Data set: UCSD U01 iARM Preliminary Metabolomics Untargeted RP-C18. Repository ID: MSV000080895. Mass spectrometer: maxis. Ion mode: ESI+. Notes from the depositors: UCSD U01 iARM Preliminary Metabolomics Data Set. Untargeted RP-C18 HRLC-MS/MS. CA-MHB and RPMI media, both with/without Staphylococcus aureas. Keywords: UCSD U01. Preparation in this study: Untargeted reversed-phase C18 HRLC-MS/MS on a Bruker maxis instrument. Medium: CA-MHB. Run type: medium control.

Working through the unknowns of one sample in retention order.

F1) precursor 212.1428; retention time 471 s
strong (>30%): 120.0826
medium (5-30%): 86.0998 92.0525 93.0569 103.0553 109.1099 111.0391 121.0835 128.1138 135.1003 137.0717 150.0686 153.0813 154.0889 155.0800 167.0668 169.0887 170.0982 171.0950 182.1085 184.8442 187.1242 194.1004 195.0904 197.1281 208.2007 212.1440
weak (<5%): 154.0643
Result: C15H18N+; most likely C15H17N as [M+H]+. No structure assigned.
Structure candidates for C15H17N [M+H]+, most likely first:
- 14% N-phenyl-4-propan-2-ylaniline, CC(C)c1ccc(Nc2ccccc2)cc1
- 86% not listed
Peak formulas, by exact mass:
- 212.1440: C15H18N+ (precursor)
- 170.0982: C12H12N+
- 154.0643: C11H8N+
- 120.0826: C8H10N+
- 103.0553: C8H7+

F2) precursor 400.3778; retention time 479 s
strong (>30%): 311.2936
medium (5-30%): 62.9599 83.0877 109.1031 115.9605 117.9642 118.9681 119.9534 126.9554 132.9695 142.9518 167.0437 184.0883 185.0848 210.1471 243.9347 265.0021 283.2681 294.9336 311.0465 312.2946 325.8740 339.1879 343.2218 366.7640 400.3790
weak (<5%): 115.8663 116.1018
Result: Best ion formula, uncertain: C24H50NO3+.
Peak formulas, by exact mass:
- 400.3790: C24H50NO3+ (precursor)
- 311.2936: C20H39O2+
- 109.1031: C8H13+
- 83.0877: C6H11+

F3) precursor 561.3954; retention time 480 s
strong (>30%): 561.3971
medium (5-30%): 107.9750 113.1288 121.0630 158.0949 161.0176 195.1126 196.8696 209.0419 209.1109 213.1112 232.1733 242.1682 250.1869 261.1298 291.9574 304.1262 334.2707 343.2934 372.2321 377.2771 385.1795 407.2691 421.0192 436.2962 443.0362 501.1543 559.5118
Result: Best ion formula, uncertain: C28H58NaO9+. This ion alone may not settle the call.

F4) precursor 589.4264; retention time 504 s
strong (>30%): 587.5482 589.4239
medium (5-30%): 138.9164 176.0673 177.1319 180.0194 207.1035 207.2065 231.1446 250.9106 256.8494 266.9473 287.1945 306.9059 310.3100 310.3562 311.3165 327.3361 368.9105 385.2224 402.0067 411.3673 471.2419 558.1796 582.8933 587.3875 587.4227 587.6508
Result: Best ion formula, uncertain: C30H62NaO9+. This ion alone may not settle the call.
